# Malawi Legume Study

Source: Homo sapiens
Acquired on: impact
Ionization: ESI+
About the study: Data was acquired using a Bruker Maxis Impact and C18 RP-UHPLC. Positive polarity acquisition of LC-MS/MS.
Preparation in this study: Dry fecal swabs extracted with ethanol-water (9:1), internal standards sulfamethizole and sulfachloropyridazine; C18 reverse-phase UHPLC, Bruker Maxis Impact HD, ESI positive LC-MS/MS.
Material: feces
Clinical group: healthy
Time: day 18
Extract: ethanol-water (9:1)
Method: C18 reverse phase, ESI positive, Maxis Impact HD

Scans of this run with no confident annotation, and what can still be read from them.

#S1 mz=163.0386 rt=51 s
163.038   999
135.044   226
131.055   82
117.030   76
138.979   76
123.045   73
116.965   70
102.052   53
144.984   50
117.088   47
Tentative composition C9H7O3+.

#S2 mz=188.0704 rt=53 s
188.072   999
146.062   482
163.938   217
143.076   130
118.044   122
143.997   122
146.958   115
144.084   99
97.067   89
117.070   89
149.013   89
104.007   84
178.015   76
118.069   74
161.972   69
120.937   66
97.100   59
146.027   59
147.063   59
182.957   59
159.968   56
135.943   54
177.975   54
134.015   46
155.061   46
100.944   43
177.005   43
Tentative composition C11H10NO2+. Much of the strong signal is not assigned to this ion.

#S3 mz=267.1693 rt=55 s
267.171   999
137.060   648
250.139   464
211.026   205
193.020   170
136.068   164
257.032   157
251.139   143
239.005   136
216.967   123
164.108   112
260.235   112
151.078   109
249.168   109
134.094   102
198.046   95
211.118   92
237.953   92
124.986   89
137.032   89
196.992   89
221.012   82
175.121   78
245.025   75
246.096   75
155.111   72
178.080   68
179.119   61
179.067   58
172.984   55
Tentative composition C14H23N2O3+. A better scan would help confirm this.
